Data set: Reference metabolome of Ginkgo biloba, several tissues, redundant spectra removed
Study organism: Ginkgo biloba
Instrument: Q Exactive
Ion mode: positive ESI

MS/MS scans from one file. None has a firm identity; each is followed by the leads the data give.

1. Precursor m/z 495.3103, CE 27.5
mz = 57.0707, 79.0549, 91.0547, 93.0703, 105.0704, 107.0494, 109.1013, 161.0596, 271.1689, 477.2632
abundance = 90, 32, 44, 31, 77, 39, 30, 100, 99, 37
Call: Low-mass fragments fit 109.1013 C8H13+, 107.0494 C7H7O+, 105.0704 C8H9+, 93.0703 C7H9+, 91.0547 C7H7+. Often a marker: 91.0547 (benzyl or tropylium); isomers are possible.

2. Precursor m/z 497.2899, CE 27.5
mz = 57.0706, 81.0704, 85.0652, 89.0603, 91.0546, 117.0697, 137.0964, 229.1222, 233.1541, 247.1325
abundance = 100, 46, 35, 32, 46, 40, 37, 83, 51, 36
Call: Tentative composition C30H41O6+.
Peak formulas, by exact mass: 247.1325: C15H19O3+ | 233.1541: C15H21O2+ | 229.1222: C15H17O2+ | 137.0964: C9H13O+ | 117.0697: C9H9+ | 91.0546: C7H7+ | 85.0652: C5H9O+ | 81.0704: C6H9+ | 57.0706: C4H9+

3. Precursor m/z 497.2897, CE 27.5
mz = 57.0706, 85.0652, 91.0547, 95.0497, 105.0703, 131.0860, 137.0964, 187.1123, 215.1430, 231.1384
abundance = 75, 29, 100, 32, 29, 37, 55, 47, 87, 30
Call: Tentative composition C30H41O6+.
Peak formulas, by exact mass: 231.1384: C15H19O2+ | 215.1430: C15H19O+ | 187.1123: C13H15O+ | 137.0964: C9H13O+ | 131.0860: C10H11+ | 105.0703: C8H9+ | 95.0497: C6H7O+ | 91.0547: C7H7+ | 85.0652: C5H9O+ | 57.0706: C4H9+

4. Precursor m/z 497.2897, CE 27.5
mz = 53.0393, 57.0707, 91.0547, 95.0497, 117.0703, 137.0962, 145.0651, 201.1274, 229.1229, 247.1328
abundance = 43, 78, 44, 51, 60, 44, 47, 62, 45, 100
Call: Tentative composition C30H41O6+.
Peak formulas, by exact mass: 247.1328: C15H19O3+ | 229.1229: C15H17O2+ | 201.1274: C14H17O+ | 145.0651: C10H9O+ | 137.0962: C9H13O+ | 117.0703: C9H9+ | 95.0497: C6H7O+ | 91.0547: C7H7+ | 57.0707: C4H9+ | 53.0393: C4H5+

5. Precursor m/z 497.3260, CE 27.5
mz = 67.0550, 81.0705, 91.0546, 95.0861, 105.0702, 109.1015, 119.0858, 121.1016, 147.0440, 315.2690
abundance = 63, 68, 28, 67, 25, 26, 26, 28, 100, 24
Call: Tentative composition C31H45O5+.
Peak formulas, by exact mass: 315.2690: C22H35O+ | 147.0440: C9H7O2+ | 121.1016: C9H13+ | 119.0858: C9H11+ | 109.1015: C8H13+ | 105.0702: C8H9+ | 95.0861: C7H11+ | 91.0546: C7H7+ | 81.0705: C6H9+ | 67.0550: C5H7+

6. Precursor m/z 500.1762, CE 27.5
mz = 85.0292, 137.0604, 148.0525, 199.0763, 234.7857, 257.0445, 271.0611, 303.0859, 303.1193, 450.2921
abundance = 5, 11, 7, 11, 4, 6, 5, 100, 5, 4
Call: C22H30NO12+; most likely C22H26O12 as [M+NH4]+. No structure assigned.
Peak formulas, by exact mass: 303.0859: C16H15O6+ | 271.0611: C15H11O5+ | 257.0445: C14H9O5+ | 199.0763: C13H11O2+ | 137.0604: C8H9O2+ | 85.0292: C4H5O2+

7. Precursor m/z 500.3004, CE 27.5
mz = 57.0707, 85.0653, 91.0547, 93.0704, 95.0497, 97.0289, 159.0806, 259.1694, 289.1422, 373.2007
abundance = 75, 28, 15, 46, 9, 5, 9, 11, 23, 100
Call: C29H42NO6+; most likely C29H38O6 as [M+NH4]+. No structure assigned.
Peak formulas, by exact mass: 373.2007: C22H29O5+ | 259.1694: C17H23O2+ | 159.0806: C11H11O+ | 97.0289: C5H5O2+ | 95.0497: C6H7O+ | 93.0704: C7H9+ | 91.0547: C7H7+ | 85.0653: C5H9O+ | 57.0707: C4H9+

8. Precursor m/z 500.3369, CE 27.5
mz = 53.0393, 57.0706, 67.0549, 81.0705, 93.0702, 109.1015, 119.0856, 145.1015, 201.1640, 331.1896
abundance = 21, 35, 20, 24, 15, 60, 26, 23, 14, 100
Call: Tentative composition C30H46NO5+.
Peak formulas, by exact mass: 201.1640: C15H21+ | 145.1015: C11H13+ | 119.0856: C9H11+ | 109.1015: C8H13+ | 93.0702: C7H9+ | 81.0705: C6H9+ | 67.0549: C5H7+ | 57.0706: C4H9+ | 53.0393: C4H5+

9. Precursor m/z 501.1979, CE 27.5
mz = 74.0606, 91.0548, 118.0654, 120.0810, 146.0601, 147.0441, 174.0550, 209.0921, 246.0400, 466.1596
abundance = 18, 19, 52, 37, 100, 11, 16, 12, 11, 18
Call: Tentative composition C24H29N4O8+.
Peak formulas, by exact mass: 246.0400: C12H8NO5+ | 209.0921: C10H13N2O3+ | 174.0550: C10H8NO2+ | 147.0441: C9H7O2+ | 146.0601: C9H8NO+ | 120.0810: C8H10N+ | 118.0654: C8H8N+ | 91.0548: C7H7+ | 74.0606: C3H8NO+

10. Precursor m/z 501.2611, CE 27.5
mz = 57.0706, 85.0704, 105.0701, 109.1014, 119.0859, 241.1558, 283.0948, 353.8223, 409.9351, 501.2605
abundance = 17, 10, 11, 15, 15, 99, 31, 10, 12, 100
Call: Low-mass fragments fit 119.0859 C9H11+, 109.1014 C8H13+, 105.0701 C8H9+. Formula candidates: C25H42O8P+ (score 0.34, explains 54%).

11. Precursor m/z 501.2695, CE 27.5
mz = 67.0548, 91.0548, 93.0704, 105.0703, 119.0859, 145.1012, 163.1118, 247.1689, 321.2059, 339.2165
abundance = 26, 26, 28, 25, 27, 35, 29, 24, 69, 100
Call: C25H41O10+; most likely C25H40O10 as [M+H]+. No structure assigned. Class: Fatty Acyls.
Peak formulas, by exact mass: 339.2165: C19H31O5+ | 321.2059: C19H29O4+ | 247.1689: C16H23O2+ | 163.1118: C11H15O+ | 145.1012: C11H13+ | 119.0859: C9H11+ | 105.0703: C8H9+ | 93.0704: C7H9+ | 91.0548: C7H7+ | 67.0548: C5H7+

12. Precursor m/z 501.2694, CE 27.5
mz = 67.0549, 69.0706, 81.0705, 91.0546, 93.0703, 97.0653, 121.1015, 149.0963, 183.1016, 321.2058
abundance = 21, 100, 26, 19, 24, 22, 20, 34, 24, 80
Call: C25H41O10+; most likely C25H40O10 as [M+H]+. No structure assigned.
Peak formulas, by exact mass: 321.2058: C19H29O4+ | 183.1016: C10H15O3+ | 149.0963: C10H13O+ | 121.1015: C9H13+ | 97.0653: C6H9O+ | 93.0703: C7H9+ | 91.0546: C7H7+ | 81.0705: C6H9+ | 69.0706: C5H9+ | 67.0549: C5H7+

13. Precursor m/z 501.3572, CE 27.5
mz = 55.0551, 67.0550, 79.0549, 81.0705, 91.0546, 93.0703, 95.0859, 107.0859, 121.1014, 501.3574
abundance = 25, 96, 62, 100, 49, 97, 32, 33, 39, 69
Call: Tentative composition C31H49O5+.
Peak formulas, by exact mass: 501.3574: C31H49O5+ precursor | 121.1014: C9H13+ | 107.0859: C8H11+ | 95.0859: C7H11+ | 93.0703: C7H9+ | 91.0546: C7H7+ | 81.0705: C6H9+ | 79.0549: C6H7+ | 67.0550: C5H7+ | 55.0551: C4H7+

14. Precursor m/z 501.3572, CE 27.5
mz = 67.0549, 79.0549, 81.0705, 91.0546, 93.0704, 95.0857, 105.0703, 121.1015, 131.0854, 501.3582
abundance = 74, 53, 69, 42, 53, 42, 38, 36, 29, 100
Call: Tentative composition C31H49O5+.
Peak formulas, by exact mass: 501.3582: C31H49O5+ precursor | 131.0854: C10H11+ | 121.1015: C9H13+ | 105.0703: C8H9+ | 95.0857: C7H11+ | 93.0704: C7H9+ | 91.0546: C7H7+ | 81.0705: C6H9+ | 79.0549: C6H7+ | 67.0549: C5H7+

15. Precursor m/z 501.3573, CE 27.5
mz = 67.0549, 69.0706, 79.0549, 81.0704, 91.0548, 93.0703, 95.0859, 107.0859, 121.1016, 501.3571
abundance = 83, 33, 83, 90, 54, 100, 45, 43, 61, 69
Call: Tentative composition C31H49O5+.
Peak formulas, by exact mass: 501.3571: C31H49O5+ precursor | 121.1016: C9H13+ | 107.0859: C8H11+ | 95.0859: C7H11+ | 93.0703: C7H9+ | 91.0548: C7H7+ | 81.0704: C6H9+ | 79.0549: C6H7+ | 69.0706: C5H9+ | 67.0549: C5H7+

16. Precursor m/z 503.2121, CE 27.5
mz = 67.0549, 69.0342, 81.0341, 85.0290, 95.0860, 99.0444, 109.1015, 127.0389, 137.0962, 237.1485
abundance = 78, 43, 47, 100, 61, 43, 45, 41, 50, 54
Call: C23H35O12+; most likely C23H34O12 as [M+H]+. No structure assigned.
Peak formulas, by exact mass: 237.1485: C14H21O3+ | 137.0962: C9H13O+ | 127.0389: C6H7O3+ | 109.1015: C8H13+ | 99.0444: C5H7O2+ | 95.0860: C7H11+ | 85.0290: C4H5O2+ | 81.0341: C5H5O+ | 69.0342: C4H5O+ | 67.0549: C5H7+

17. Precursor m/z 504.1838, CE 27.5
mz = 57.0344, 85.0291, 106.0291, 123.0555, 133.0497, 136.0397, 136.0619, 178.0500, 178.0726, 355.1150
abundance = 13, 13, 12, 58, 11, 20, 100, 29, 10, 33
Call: Low-mass fragments fit 136.0619 C5H6N5+, 133.0497 C5H9O4+, 123.0555 C6H7N2O+. Often a marker: 136.0619 (protonated adenine); isomers are possible.

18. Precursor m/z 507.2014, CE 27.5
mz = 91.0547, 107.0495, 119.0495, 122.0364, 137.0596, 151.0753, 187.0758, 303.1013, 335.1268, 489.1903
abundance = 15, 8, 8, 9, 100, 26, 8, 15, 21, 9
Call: C29H31O8+; most likely C29H30O8 as [M+H]+. No structure assigned.
Peak formulas, by exact mass: 489.1903: C29H29O7+ (loss of H2O) | 303.1013: C20H15O3+ | 187.0758: C12H11O2+ | 151.0753: C9H11O2+ | 137.0596: C8H9O2+ | 119.0495: C8H7O+ | 107.0495: C7H7O+ | 91.0547: C7H7+

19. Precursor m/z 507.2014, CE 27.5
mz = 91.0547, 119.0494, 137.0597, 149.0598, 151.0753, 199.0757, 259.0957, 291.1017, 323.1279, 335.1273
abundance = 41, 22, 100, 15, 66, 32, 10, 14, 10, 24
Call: C29H31O8+; most likely C29H30O8 as [M+H]+. No structure assigned.
Peak formulas, by exact mass: 335.1273: C21H19O4+ | 323.1279: C20H19O4+ | 291.1017: C19H15O3+ | 199.0757: C13H11O2+ | 151.0753: C9H11O2+ | 149.0598: C9H9O2+ | 137.0597: C8H9O2+ | 119.0494: C8H7O+ | 91.0547: C7H7+

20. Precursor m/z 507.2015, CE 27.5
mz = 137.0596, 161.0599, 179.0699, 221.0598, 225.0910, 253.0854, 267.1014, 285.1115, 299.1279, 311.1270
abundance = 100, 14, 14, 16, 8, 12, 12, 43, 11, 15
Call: Tentative composition C29H31O8+.
Peak formulas, by exact mass: 299.1279: C18H19O4+ | 285.1115: C17H17O4+ | 267.1014: C17H15O3+ | 253.0854: C16H13O3+ | 225.0910: C15H13O2+ | 221.0598: C15H9O2+ | 179.0699: C10H11O3+ | 161.0599: C10H9O2+ | 137.0596: C8H9O2+

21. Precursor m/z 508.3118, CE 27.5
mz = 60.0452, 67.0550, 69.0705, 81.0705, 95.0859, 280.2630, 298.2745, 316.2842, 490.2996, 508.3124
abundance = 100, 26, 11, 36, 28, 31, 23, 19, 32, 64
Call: Tentative composition C24H46NO10+.
Peak formulas, by exact mass: 508.3124: C24H46NO10+ precursor | 316.2842: C18H38NO3+ | 298.2745: C18H36NO2+ | 280.2630: C18H34NO+ | 95.0859: C7H11+ | 81.0705: C6H9+ | 69.0705: C5H9+ | 67.0550: C5H7+ | 60.0452: C2H6NO+

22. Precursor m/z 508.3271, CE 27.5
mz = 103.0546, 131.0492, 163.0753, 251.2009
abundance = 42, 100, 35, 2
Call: Tentative composition C28H46NO7+.
Peak formulas, by exact mass: 163.0753: C10H11O2+ | 131.0492: C9H7O+ | 103.0546: C8H7+

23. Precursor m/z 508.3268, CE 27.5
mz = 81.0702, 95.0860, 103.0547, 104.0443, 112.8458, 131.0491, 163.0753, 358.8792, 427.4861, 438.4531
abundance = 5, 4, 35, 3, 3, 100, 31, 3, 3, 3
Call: Tentative composition C28H46NO7+.
Peak formulas, by exact mass: 163.0753: C10H11O2+ | 131.0491: C9H7O+ | 103.0547: C8H7+ | 95.0860: C7H11+ | 81.0702: C6H9+

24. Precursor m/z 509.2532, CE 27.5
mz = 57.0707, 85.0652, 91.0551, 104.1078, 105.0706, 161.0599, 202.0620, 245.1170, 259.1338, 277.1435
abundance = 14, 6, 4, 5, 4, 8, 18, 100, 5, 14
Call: Tentative composition C30H37O7+.
Peak formulas, by exact mass: 277.1435: C16H21O4+ | 259.1338: C16H19O3+ | 245.1170: C15H17O3+ | 202.0620: C12H10O3+• | 161.0599: C10H9O2+ | 105.0706: C8H9+ | 91.0551: C7H7+ | 85.0652: C5H9O+ | 57.0707: C4H9+

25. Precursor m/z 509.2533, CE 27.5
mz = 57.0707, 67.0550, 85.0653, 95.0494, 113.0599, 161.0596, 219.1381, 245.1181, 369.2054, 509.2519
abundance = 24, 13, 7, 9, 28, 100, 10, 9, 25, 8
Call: Formula candidates: C30H37O7+ (score 0.82, explains 78%). Under C30H37O7+: fragments: 369.2054 C23H29O4+, 245.1181 C15H17O3+, 219.1381 C14H19O2+, 161.0596 C10H9O2+, 113.0599 C6H9O2+, 95.0494 C6H7O+, 85.0653 C5H9O+, 67.0550 C5H7+, 57.0707 C4H9+.

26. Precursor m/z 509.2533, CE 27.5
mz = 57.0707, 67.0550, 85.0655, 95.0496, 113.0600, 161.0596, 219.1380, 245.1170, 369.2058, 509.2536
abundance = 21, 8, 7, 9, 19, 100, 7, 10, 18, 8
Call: Formula candidates: C30H37O7+ (score 0.80, explains 71%). Under C30H37O7+: fragment formulas: 369.2058 C23H29O4+, 245.1170 C15H17O3+, 219.1380 C14H19O2+, 161.0596 C10H9O2+, 113.0600 C6H9O2+, 95.0496 C6H7O+, 85.0655 C5H9O+, 67.0550 C5H7+, 57.0707 C4H9+.

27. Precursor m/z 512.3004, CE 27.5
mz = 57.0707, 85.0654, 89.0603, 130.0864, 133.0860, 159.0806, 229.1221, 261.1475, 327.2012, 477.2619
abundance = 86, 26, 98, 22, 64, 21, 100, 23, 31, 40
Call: Low-mass fragments fit 133.0860 C6H13O3+, 130.0864 C6H12NO2+, 89.0603 C4H9O2+, 85.0654 C5H9O+. Often a marker: 133.0860 (polyethylene glycol unit), 89.0603 (polyethylene glycol unit); isomers are possible.

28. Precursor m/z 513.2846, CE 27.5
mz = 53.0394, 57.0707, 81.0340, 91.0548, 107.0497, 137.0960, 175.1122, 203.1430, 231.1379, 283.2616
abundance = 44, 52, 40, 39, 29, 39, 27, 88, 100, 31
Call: Low-mass fragments fit 137.0960 C9H13O+, 107.0497 C7H7O+, 91.0548 C7H7+, 81.0340 C5H5O+. Often a marker: 91.0548 (benzyl or tropylium); isomers are possible.

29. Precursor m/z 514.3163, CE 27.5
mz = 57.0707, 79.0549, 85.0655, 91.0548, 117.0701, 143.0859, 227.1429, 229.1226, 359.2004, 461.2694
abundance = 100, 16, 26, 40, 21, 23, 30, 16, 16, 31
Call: Tentative composition C30H44NO6+.
Peak formulas, by exact mass: 461.2694: C30H37O4+ (loss of 2 H2O + NH3) | 229.1226: C15H17O2+ | 227.1429: C16H19O+ | 143.0859: C11H11+ | 117.0701: C9H9+ | 91.0548: C7H7+ | 85.0655: C5H9O+ | 79.0549: C6H7+ | 57.0707: C4H9+

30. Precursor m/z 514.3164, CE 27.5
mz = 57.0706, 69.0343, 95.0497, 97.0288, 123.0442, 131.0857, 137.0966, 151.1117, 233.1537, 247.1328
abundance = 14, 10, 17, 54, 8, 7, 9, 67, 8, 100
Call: Tentative composition C30H44NO6+.
Peak formulas, by exact mass: 247.1328: C15H19O3+ | 233.1537: C15H21O2+ | 151.1117: C10H15O+ | 137.0966: C9H13O+ | 131.0857: C10H11+ | 123.0442: C7H7O2+ | 97.0288: C5H5O2+ | 95.0497: C6H7O+ | 69.0343: C4H5O+ | 57.0706: C4H9+
